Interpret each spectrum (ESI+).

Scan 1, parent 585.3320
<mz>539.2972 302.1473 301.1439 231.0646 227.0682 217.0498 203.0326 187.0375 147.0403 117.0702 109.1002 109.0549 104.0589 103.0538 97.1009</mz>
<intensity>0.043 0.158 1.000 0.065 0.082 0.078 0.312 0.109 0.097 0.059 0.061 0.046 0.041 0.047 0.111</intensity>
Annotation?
Low-mass fragments fit 117.0702 C9H9+, 97.1009 C7H13+. Formula: undetermined. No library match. Retention time: 475 s.

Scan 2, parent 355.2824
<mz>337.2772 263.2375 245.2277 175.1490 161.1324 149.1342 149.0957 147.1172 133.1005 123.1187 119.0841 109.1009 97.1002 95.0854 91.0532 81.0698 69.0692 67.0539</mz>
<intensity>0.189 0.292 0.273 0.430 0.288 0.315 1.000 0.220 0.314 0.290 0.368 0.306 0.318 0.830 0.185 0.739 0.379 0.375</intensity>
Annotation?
Tentatively the lipid MG 18:2 (C21H38O4, [M+H]+). Retention time: 496 s.
Fragment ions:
  67.0539 C5H7+
  69.0692 C5H9+
  81.0698 C6H9+
  91.0532 C7H7+
  95.0854 C7H11+
  97.1002 C7H13+
  109.1009 C8H13+
  133.1005 C10H13+
  147.1172 C11H15+
  149.0957 C10H13O+
  161.1324 C12H17+
  175.1490 C13H19+
  263.2375 C18H31O+

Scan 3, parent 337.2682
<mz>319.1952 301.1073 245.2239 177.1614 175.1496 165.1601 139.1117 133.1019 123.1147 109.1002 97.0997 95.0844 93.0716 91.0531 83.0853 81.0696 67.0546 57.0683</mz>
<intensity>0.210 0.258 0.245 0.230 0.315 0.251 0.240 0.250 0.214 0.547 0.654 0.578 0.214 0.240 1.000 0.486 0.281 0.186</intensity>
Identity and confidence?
Low-mass fragments fit 133.1019 C10H13+, 83.0853 C6H11+, 81.0696 C6H9+, 67.0546 C5H7+. Formula: undetermined. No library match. Retention time: 499 s.

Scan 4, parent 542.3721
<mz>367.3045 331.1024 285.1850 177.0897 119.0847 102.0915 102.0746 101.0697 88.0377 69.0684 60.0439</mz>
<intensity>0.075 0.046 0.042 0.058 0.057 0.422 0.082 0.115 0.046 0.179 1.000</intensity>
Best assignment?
Low-mass fragments fit 119.0847 C9H11+, 102.0915 C5H12NO+, 60.0439 C2H6NO+. Formula: undetermined. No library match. Retention time: 569 s.

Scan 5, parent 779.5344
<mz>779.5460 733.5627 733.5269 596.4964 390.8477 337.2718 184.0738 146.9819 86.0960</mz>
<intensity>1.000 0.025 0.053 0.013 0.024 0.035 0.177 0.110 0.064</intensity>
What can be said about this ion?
Losses from the precursor: CH2O2 to 733.5269. Low-mass fragments fit 86.0960 C5H12N+. Formula: undetermined. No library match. Retention time: 601 s.

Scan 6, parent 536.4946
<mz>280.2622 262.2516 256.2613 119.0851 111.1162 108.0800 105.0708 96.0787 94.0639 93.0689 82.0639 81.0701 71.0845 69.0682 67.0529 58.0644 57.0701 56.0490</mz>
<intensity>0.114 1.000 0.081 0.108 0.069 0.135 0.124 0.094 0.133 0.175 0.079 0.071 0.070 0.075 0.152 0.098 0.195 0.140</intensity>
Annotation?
Low-mass fragments fit 119.0851 C9H11+, 111.1162 C8H15+, 108.0800 C7H10N+, 105.0708 C8H9+, 81.0701 C6H9+, 71.0845 C5H11+, 58.0644 C3H8N+, 57.0701 C4H9+, 56.0490 C3H6N+. Formula: undetermined. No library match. Retention time: 627 s.

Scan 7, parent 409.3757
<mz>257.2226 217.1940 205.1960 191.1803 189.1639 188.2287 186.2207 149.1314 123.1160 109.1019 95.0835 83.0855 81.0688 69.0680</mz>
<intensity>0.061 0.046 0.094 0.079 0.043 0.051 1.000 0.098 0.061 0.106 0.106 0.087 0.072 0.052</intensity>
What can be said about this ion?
Low-mass fragments fit 123.1160 C9H15+, 109.1019 C8H13+, 83.0855 C6H11+. Ranked ion formulas (unconfirmed): C25H49N2O2+ (score 0.13, explains 76%). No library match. Retention time: 630 s.

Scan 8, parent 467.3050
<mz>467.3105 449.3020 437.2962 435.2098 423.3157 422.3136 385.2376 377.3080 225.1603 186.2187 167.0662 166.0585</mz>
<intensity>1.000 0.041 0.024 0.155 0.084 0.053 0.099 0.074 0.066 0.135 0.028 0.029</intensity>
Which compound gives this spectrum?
Losses from the precursor: CH2O to 437.2962, CO2 to 423.3157. Formula: undetermined. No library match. Retention time: 635 s.

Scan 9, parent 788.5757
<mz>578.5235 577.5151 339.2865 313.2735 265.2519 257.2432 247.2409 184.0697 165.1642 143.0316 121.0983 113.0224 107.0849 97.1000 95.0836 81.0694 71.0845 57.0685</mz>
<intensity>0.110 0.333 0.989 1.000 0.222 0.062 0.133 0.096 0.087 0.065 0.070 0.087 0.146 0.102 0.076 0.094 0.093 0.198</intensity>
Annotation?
Low-mass fragments fit 165.1642 C12H21+, 107.0849 C8H11+, 97.1000 C7H13+, 81.0694 C6H9+, 71.0845 C5H11+. Formula: undetermined. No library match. Retention time: 641 s.

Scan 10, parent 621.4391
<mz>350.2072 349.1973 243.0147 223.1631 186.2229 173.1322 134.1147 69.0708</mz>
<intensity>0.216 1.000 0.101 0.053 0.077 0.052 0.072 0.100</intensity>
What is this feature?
Low-mass fragments fit 173.1322 C13H17+, 69.0708 C5H9+. Formula: undetermined. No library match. Retention time: 645 s.

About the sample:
Organism or sample type: Penicillium atrosanguineum
Instrument: 6545 Q-TOF LC/MS
Preparation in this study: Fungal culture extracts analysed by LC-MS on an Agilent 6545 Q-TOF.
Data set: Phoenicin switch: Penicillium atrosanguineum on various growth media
